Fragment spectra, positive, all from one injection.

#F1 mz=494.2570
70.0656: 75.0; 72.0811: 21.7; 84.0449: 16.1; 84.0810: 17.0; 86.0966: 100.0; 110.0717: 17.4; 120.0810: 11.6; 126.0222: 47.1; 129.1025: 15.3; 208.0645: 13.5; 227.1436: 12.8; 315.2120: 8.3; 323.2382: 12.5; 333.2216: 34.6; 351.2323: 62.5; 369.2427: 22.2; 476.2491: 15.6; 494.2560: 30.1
Tentative composition C26H40NO6S+. Class: Steroids and steroid derivatives. Eluted at 3.6 min.
Peaks: 494.2560 = precursor; 476.2491 = C26H38NO5S+ (H2O lost); 369.2427 = C24H33O3+; 351.2323 = C24H31O2+; 333.2216 = C24H29O+; 323.2382 = C23H31O+; 315.2120 = C24H27+; 227.1436 = C16H19O+; 208.0645 = C7H14NO4S+; 126.0222 = C2H8NO3S+; 120.0810 = C8H10N+; 86.0966 = C5H12N+; 84.0810 = C5H10N+; 84.0449 = C4H6NO+; 72.0811 = C4H10N+; 70.0656 = C4H8N+

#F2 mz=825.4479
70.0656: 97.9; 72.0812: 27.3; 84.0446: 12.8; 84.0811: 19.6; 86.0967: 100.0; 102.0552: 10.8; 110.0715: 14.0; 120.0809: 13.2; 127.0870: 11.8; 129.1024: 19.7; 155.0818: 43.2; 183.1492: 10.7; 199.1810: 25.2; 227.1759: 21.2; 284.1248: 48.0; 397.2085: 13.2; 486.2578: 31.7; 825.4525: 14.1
Tentative composition C41H61N8O10+. A better scan would help confirm this. Eluted at 3.7 min.
Peaks: 825.4525 = precursor; 486.2578 = C21H36N5O8+; 284.1248 = C12H18N3O5+; 227.1759 = C12H23N2O2+; 199.1810 = C11H23N2O+; 183.1492 = C10H19N2O+; 155.0818 = C7H11N2O2+; 127.0870 = C6H11N2O+; 120.0809 = C8H10N+; 110.0715 = C5H8N3+; 102.0552 = C4H8NO2+; 86.0967 = C5H12N+; 84.0811 = C5H10N+; 84.0446 = C4H6NO+; 72.0812 = C4H10N+; 70.0656 = C4H8N+

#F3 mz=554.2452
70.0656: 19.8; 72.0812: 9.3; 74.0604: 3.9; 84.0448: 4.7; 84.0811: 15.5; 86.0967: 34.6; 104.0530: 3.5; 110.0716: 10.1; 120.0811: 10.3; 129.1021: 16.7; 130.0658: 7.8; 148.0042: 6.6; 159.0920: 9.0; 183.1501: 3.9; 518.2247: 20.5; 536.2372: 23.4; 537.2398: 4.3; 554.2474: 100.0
Losses from the precursor: 2 H2O to 518.2247. Low-mass fragments fit 159.0920 C10H11N2+, 130.0658 C9H8N+, 120.0811 C8H10N+, 110.0716 C5H8N3+, 86.0967 C5H12N+, 84.0811 C5H10N+, 84.0448 C4H6NO+, 74.0604 C3H8NO+, 72.0812 C4H10N+, 70.0656 C4H8N+. Possible markers: 159.0920 (tryptophan immonium), 130.0658 (indole methylene), 120.0811 (phenylalanine immonium). Eluted at 3.7 min.

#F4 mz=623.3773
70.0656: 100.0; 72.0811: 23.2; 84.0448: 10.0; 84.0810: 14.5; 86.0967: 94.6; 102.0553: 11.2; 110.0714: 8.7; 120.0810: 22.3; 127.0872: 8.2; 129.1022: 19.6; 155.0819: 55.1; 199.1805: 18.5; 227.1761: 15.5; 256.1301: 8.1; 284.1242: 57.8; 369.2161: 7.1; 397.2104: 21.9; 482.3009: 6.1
Tentative composition C30H51N6O8+. This ion alone may not settle the call. Eluted at 3.7 min.
Peaks: 482.3009 = C28H40N3O4+; 284.1242 = C12H18N3O5+; 256.1301 = C11H18N3O4+; 227.1761 = C12H23N2O2+; 199.1805 = C11H23N2O+; 155.0819 = C7H11N2O2+; 127.0872 = C6H11N2O+; 120.0810 = C8H10N+; 110.0714 = C5H8N3+; 102.0553 = C4H8NO2+; 86.0967 = C5H12N+; 84.0810 = C5H10N+; 84.0448 = C4H6NO+; 72.0811 = C4H10N+; 70.0656 = C4H8N+

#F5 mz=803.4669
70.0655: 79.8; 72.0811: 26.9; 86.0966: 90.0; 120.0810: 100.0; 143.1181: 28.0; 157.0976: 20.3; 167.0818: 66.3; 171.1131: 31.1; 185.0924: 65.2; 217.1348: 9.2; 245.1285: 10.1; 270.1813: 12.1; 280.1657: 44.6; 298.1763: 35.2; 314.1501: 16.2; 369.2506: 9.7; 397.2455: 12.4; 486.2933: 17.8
Tentative composition C39H63N8O10+. Eluted at 3.7 min.
Peaks: 486.2933 = C22H40N5O7+; 314.1501 = C17H20N3O3+; 298.1763 = C14H24N3O4+; 280.1657 = C14H22N3O3+; 270.1813 = C13H24N3O3+; 245.1285 = C14H17N2O2+; 217.1348 = C13H17N2O+; 185.0924 = C8H13N2O3+; 171.1131 = C8H15N2O2+; 167.0818 = C8H11N2O2+; 157.0976 = C7H13N2O2+; 143.1181 = C7H15N2O+; 120.0810 = C8H10N+; 86.0966 = C5H12N+; 72.0811 = C4H10N+; 70.0655 = C4H8N+

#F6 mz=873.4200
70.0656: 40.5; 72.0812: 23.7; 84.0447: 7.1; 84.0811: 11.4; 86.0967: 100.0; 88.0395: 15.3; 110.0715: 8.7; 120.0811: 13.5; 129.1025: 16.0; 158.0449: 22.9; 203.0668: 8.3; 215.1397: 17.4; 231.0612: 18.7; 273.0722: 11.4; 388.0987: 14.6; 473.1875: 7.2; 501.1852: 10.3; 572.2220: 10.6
Low-mass fragments fit 120.0811 C8H10N+, 110.0715 C5H8N3+, 88.0395 C3H6NO2+, 86.0967 C5H12N+, 84.0811 C5H10N+, 84.0447 C4H6NO+, 72.0812 C4H10N+, 70.0656 C4H8N+. Possible markers: 86.0967 (leucine or isoleucine immonium), 70.0656 (proline immonium). Eluted at 3.7 min.

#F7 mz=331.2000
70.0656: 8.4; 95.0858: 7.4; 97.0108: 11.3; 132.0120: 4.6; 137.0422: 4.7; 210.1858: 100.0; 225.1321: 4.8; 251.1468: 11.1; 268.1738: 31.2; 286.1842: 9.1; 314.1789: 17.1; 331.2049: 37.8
Low-mass fragments fit 95.0858 C7H11+, 70.0656 C4H8N+. Eluted at 3.7 min.

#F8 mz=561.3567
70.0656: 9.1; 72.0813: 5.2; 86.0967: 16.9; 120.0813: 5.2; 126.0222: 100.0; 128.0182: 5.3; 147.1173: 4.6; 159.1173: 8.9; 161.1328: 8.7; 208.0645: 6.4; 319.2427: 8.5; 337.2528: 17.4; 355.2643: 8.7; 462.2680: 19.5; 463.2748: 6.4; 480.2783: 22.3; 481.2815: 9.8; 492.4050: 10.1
Tentative composition C28H53N2O7S+. Class: Steroids and steroid derivatives. Eluted at 3.7 min.
Peaks: 480.2783 = C26H42NO5S+ (C2H11NO2 lost); 463.2748 = C23H43O7S+ (C5H10N2 lost); 462.2680 = C26H40NO4S+ (C2H13NO3 lost); 337.2528 = C16H37N2O3S+; 319.2427 = C16H35N2O2S+; 208.0645 = C7H14NO4S+; 161.1328 = C12H17+; 159.1173 = C12H15+; 147.1173 = C11H15+; 126.0222 = C2H8NO3S+; 120.0813 = C8H10N+; 86.0967 = C5H12N+; 72.0813 = C4H10N+; 70.0656 = C4H8N+
Ranked candidates for C28H49NO7S [M+NH4]+: CCC1C(O)C2C3CCC(C(C)CCC(=O)NCCS(=O)(=O)O)C3(C)CC(O)C2C2(C)CCC(O)CC12, p=10%; COC1(OC)CCC2(C)C(CC(O)C3C2CCC2(C)C(C(C)CCC(=O)NCCS(=O)(=O)O)CCC32)C1 (in silico), p=6%; not listed, p=84%

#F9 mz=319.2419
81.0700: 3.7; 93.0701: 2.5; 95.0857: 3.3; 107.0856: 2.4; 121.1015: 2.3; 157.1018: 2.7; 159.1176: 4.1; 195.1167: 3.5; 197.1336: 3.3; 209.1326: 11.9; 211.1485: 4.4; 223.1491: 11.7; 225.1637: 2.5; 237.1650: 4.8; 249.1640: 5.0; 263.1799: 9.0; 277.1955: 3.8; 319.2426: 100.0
Tentative composition C24H31+. Eluted at 3.7 min.
Peaks: 319.2426 = precursor; 277.1955 = C21H25+ (C3H6 lost); 263.1799 = C20H23+ (C4H8 lost); 249.1640 = C19H21+ (C5H10 lost); 237.1650 = C18H21+ (C6H10 lost); 225.1637 = C17H21+ (C7H10 lost); 223.1491 = C17H19+ (C7H12 lost); 211.1485 = C16H19+; 209.1326 = C16H17+; 197.1336 = C15H17+; 195.1167 = C15H15+; 159.1176 = C12H15+; 157.1018 = C12H13+; 121.1015 = C9H13+; 107.0856 = C8H11+; 95.0857 = C7H11+; 93.0701 = C7H9+; 81.0700 = C6H9+

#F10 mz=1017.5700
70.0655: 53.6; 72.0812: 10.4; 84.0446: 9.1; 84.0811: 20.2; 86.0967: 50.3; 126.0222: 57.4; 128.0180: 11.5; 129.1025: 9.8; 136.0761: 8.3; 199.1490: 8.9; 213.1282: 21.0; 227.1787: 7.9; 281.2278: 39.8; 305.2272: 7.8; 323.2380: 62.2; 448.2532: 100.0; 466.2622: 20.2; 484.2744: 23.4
C46H89N4O16S2+; most likely C23H44N2O8S as [2M+H]+. No structure assigned. This ion alone may not settle the call. Eluted at 3.8 min.
Peaks: 281.2278 = C21H29+; 213.1282 = C15H17O+; 199.1490 = C15H19+; 136.0761 = C8H10NO+; 126.0222 = C2H8NO3S+; 86.0967 = C5H12N+; 84.0811 = C5H10N+; 84.0446 = C4H6NO+; 72.0812 = C4H10N+; 70.0655 = C4H8N+

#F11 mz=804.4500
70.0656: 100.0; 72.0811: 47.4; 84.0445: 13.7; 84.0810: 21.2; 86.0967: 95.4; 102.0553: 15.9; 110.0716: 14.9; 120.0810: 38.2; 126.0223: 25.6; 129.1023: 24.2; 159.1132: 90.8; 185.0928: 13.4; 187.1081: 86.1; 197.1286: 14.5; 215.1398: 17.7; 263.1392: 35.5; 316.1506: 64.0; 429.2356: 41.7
Tentative composition C39H62N7O11+. Eluted at 3.8 min.
Peaks: 316.1506 = C13H22N3O6+; 263.1392 = C14H19N2O3+; 215.1398 = C10H19N2O3+; 197.1286 = C10H17N2O2+; 187.1081 = C8H15N2O3+; 185.0928 = C8H13N2O3+; 159.1132 = C7H15N2O2+; 120.0810 = C8H10N+; 110.0716 = C5H8N3+; 102.0553 = C4H8NO2+; 86.0967 = C5H12N+; 84.0810 = C5H10N+; 84.0445 = C4H6NO+; 72.0811 = C4H10N+; 70.0656 = C4H8N+
Ranked candidates for C39H61N7O11 [M+H]+: CCC(C)C(NC(=O)C(CCC(=O)O)NC(=O)C(NC(=O)C(N)CO)C(C)C)C(=O)NC(C(=O)N1CCCC1C(=O)NC(Cc1ccccc1)C(=O)O)C(C)CC (in silico), p=12%; not listed, p=88%

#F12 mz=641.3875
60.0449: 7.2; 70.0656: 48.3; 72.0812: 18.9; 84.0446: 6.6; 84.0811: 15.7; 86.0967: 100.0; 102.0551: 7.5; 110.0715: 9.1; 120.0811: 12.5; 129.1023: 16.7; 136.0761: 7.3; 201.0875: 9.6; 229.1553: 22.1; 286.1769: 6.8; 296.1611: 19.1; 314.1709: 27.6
Tentative composition C30H53N6O9+. Eluted at 3.8 min.
Peaks: 314.1709 = C14H24N3O5+; 296.1611 = C14H22N3O4+; 286.1769 = C13H24N3O4+; 229.1553 = C11H21N2O3+; 201.0875 = C8H13N2O4+; 136.0761 = C8H10NO+; 120.0811 = C8H10N+; 110.0715 = C5H8N3+; 102.0551 = C4H8NO2+; 86.0967 = C5H12N+; 84.0811 = C5H10N+; 84.0446 = C4H6NO+; 72.0812 = C4H10N+; 70.0656 = C4H8N+; 60.0449 = C2H6NO+

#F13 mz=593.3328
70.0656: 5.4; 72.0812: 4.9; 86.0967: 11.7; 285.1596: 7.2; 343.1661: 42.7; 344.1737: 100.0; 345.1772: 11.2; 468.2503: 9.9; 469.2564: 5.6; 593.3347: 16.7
C33H45N4O6+; most likely C33H44N4O6 as [M+H]+. No structure assigned. Class: Tetrapyrroles and derivatives. Eluted at 3.8 min.
Peaks: 593.3347 = precursor; 468.2503 = C26H34N3O5+; 344.1737 = C19H24N2O4+•; 343.1661 = C19H23N2O4+; 285.1596 = C17H21N2O2+; 86.0967 = C5H12N+; 72.0812 = C4H10N+; 70.0656 = C4H8N+
Ranked candidates for C33H44N4O6 [M+H]+: CCC1=C(C)C(Cc2[nH]c(C=C3N=C(CC4NC(=O)C(C)C4CC)C(C)=C3CCC(=O)O)c(CCC(=O)O)c2C)NC1=O (in silico), p=16%; not listed, p=84%

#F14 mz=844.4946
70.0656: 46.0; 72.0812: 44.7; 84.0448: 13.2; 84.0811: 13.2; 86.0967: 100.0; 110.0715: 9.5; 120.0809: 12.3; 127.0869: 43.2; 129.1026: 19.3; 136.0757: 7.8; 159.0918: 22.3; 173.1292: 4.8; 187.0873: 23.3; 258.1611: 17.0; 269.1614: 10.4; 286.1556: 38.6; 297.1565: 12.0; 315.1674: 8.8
Tentative composition C41H66N9O10+. Class: Polypeptides. A better scan would help confirm this. Eluted at 3.8 min.
Peaks: 286.1556 = C16H20N3O2+; 269.1614 = C12H21N4O3+; 258.1611 = C15H20N3O+; 187.0873 = C11H11N2O+; 173.1292 = C8H17N2O2+; 159.0918 = C10H11N2+; 136.0757 = C8H10NO+; 127.0869 = C6H11N2O+; 120.0809 = C8H10N+; 110.0715 = C5H8N3+; 86.0967 = C5H12N+; 84.0811 = C5H10N+; 84.0448 = C4H6NO+; 72.0812 = C4H10N+; 70.0656 = C4H8N+

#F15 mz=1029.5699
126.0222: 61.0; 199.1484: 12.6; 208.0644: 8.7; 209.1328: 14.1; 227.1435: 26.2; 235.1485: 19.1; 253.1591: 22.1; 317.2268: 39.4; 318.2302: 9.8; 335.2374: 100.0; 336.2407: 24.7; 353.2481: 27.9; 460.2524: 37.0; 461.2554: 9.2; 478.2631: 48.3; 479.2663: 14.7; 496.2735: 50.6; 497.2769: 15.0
Tentative composition C52H87N2O14S2+. What was isolated is the M+2 isotope of that ion. Eluted at 3.8 min.

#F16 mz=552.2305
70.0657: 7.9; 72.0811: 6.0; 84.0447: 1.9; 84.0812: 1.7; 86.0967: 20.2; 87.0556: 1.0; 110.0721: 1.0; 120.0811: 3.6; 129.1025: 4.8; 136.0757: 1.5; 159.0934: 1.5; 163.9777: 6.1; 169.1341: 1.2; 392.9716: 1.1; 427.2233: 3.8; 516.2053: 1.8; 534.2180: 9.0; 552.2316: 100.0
Candidate ion formulas, none certain: C27H32FN7O3P+ (score 0.62, explains 91%); C20H40N3NaO11P+ (score 0.36, explains 85%). The first would be C27H31FN7O3P as [M+H]+. Under C27H32FN7O3P+: assigned ions: 120.0811 C8H10N+, 86.0967 C5H12N+, 84.0812 C5H10N+, 72.0811 C4H10N+, 70.0657 C4H8N+. Eluted at 3.8 min.

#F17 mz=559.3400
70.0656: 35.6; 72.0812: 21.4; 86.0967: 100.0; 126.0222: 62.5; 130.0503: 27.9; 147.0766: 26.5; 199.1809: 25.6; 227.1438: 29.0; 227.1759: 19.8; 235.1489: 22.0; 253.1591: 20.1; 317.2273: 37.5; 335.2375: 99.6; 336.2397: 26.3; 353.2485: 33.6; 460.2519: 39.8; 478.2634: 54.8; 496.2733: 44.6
Low-mass fragments fit 147.0766 C5H11N2O3+, 130.0503 C5H8NO3+, 86.0967 C5H12N+, 72.0812 C4H10N+, 70.0656 C4H8N+. Possible markers: 86.0967 (leucine or isoleucine immonium), 70.0656 (proline immonium). Eluted at 3.8 min.

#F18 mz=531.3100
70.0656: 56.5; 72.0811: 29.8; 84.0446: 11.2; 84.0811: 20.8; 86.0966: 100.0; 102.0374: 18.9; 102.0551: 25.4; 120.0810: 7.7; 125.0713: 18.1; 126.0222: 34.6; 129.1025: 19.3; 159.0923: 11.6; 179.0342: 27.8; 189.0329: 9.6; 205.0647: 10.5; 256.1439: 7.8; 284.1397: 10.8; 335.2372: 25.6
C26H47N2O7S+; most likely C26H43NO7S as [M+NH4]+. No structure assigned. Class: Steroids and steroid derivatives. A better scan would help confirm this. Eluted at 3.8 min.
Peaks: 179.0342 = C9H7O4+; 159.0923 = C10H11N2+; 126.0222 = C2H8NO3S+; 125.0713 = C6H9N2O+; 120.0810 = C8H10N+; 102.0551 = C4H8NO2+; 102.0374 = C4H8NS+; 86.0966 = C5H12N+; 84.0811 = C5H10N+; 84.0446 = C4H6NO+; 72.0811 = C4H10N+; 70.0656 = C4H8N+
Ranked candidates for C26H43NO7S [M+NH4]+: CC(CCC(=O)NCCS(=O)(=O)O)C1CCC2C3C(=O)C(O)C4CC(O)CCC4(C)C3CCC12C (in silico), p=10%; 7-oxo-taurodeoxycholate, CC(CCC(=O)NCCS(=O)(=O)O)C1CCC2C3C(=O)CC4CC(O)CCC4(C)C3CC(O)C12C, p=7%; not listed, p=83%

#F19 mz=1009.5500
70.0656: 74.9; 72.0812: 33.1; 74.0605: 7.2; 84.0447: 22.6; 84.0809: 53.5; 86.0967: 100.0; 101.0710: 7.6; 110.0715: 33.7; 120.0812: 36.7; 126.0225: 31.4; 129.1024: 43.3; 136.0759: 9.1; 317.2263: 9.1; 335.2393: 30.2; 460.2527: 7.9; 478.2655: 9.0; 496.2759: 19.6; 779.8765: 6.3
Tentative composition C52H85N2O13S2+. This ion alone may not settle the call. Eluted at 3.9 min.
Peaks: 460.2527 = C26H38NO4S+; 136.0759 = C8H10NO+; 126.0225 = C2H8NO3S+; 120.0812 = C8H10N+; 101.0710 = C4H9N2O+; 86.0967 = C5H12N+; 84.0809 = C5H10N+; 84.0447 = C4H6NO+; 74.0605 = C3H8NO+; 72.0812 = C4H10N+; 70.0656 = C4H8N+

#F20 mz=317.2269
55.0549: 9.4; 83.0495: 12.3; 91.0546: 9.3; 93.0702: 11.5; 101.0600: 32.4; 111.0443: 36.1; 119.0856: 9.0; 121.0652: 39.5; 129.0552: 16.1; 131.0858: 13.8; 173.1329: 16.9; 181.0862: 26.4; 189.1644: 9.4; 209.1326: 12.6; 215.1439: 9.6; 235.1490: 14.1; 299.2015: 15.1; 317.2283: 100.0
Tentative composition C24H29+. May be an in-source fragment. Some main peaks are unassigned, so the spectrum may be mixed. Eluted at 3.9 min.

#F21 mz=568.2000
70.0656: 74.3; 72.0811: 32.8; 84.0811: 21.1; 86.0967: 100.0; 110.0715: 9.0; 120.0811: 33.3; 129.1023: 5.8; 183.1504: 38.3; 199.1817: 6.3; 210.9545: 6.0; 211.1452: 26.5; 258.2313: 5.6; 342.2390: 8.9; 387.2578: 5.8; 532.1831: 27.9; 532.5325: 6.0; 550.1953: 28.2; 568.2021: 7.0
Low-mass fragments fit 120.0811 C8H10N+, 110.0715 C5H8N3+, 86.0967 C5H12N+, 84.0811 C5H10N+, 72.0811 C4H10N+, 70.0656 C4H8N+. Possible markers: 120.0811 (phenylalanine immonium), 84.0811 (lysine or pipecolate immonium), 70.0656 (proline immonium). Eluted at 3.9 min.

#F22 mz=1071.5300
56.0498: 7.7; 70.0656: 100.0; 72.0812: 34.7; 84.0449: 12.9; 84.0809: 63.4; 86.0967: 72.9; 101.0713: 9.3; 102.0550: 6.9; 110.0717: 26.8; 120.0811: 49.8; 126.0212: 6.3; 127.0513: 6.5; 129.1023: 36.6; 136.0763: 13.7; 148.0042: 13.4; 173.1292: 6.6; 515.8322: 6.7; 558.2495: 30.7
Low-mass fragments fit 173.1292 C8H17N2O2+, 136.0763 C8H10NO+, 120.0811 C8H10N+, 110.0717 C5H8N3+, 102.0550 C4H8NO2+, 101.0713 C4H9N2O+, 86.0967 C5H12N+, 84.0809 C5H10N+, 84.0449 C4H6NO+, 72.0812 C4H10N+, 70.0656 C4H8N+, 56.0498 C3H6N+. Possible markers: 120.0811 (phenylalanine immonium), 110.0717 (histidine immonium), 86.0967 (leucine or isoleucine immonium). Eluted at 3.9 min.

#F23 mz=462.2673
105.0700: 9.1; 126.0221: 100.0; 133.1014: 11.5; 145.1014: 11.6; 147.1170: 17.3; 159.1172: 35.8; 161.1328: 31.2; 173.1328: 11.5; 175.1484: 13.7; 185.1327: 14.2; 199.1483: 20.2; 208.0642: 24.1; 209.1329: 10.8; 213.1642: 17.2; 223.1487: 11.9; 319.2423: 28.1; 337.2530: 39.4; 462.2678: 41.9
Tentative composition C26H40NO4S+. Eluted at 3.9 min.
Peaks: 462.2678 = precursor; 337.2530 = C24H33O+; 319.2423 = C24H31+; 223.1487 = C17H19+; 213.1642 = C16H21+; 209.1329 = C16H17+; 208.0642 = C7H14NO4S+; 199.1483 = C15H19+; 185.1327 = C14H17+; 175.1484 = C13H19+; 173.1328 = C13H17+; 161.1328 = C12H17+; 159.1172 = C12H15+; 147.1170 = C11H15+; 145.1014 = C11H13+; 133.1014 = C10H13+; 126.0221 = C2H8NO3S+; 105.0700 = C8H9+

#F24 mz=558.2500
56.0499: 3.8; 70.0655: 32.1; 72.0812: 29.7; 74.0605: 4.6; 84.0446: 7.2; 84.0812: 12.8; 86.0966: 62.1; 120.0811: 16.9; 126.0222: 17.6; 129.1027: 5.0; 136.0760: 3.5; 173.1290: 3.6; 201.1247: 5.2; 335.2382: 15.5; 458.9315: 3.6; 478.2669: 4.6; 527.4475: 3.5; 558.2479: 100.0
Low-mass fragments fit 173.1290 C8H17N2O2+, 136.0760 C8H10NO+, 120.0811 C8H10N+, 86.0966 C5H12N+, 84.0812 C5H10N+, 84.0446 C4H6NO+, 74.0605 C3H8NO+, 72.0812 C4H10N+, 70.0655 C4H8N+, 56.0499 C3H6N+. Possible markers: 120.0811 (phenylalanine immonium), 86.0966 (leucine or isoleucine immonium), 84.0812 (lysine or pipecolate immonium). Eluted at 3.9 min.

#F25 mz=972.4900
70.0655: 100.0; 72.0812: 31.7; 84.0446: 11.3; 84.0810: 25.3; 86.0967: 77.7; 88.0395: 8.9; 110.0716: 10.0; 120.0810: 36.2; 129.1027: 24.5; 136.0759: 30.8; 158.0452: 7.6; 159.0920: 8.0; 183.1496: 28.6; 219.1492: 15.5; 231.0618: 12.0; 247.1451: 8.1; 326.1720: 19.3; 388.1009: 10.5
Tentative composition C50H67N8O12+. What was isolated is the M+1 isotope of that ion. Eluted at 3.9 min.

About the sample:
Species: Mus musculus
MS platform: Q Exactive
Study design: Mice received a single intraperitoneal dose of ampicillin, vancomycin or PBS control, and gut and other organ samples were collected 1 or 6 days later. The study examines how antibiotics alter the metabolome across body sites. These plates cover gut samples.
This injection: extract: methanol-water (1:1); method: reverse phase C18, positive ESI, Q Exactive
Project: ABX 3D Mouse Plates 1-16
Keywords: 3DMouse
